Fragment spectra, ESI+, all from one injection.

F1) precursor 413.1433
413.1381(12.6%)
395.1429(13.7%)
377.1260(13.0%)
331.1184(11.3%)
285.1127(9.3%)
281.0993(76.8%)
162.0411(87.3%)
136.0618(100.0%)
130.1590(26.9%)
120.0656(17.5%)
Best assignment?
Peaks explained: 162.0411 C6H4N5O+, 136.0618 C5H6N5+. [M+H]+ of C15H20N6O8; probably N6-Threonylcarbamoyladenosine, CC(O)C(NC(=O)Nc1ncnc2c1ncn2C1OC(CO)C(O)C1O)C(=O)O or a near isomer. Observed at 182 s.
Candidates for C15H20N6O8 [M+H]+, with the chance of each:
  16% N6-Threonylcarbamoyladenosine, CC(O)C(NC(=O)Nc1ncnc2c1ncn2C1OC(CO)C(O)C1O)C(=O)O
  84% other

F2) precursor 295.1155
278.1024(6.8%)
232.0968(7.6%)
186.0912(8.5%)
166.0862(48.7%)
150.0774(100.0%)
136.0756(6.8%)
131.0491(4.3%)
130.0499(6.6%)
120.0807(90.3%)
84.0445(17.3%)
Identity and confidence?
By mass alone: 166.0862 C9H12NO2+, 150.0774 C6H8N5+, 136.0756 C8H10NO+, 120.0807 C8H10N+, 84.0445 C4H6NO+. Ranked ion formulas (unconfirmed): C11H15N6O4+ (score 0.12, explains 71%). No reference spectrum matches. Observed at 184 s.

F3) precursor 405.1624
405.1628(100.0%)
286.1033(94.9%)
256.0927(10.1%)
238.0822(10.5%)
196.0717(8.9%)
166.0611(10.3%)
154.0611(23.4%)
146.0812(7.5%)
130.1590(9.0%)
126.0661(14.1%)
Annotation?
By mass alone: 154.0611 C6H8N3O2+, 146.0812 C6H12NO3+, 130.1590 C8H20N+, 126.0661 C5H8N3O+. Ranked ion formulas (unconfirmed): C15H25N4O9+ (score 0.47, explains 96%). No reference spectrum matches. Observed at 184 s.

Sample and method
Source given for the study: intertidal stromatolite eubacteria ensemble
MS platform: Q Exactive
Study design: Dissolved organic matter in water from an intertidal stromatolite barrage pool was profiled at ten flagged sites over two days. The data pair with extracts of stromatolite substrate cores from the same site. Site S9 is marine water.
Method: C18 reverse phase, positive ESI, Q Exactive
Site: S9
Material: pool water (dissolved organic matter)
Setting: marine water
Data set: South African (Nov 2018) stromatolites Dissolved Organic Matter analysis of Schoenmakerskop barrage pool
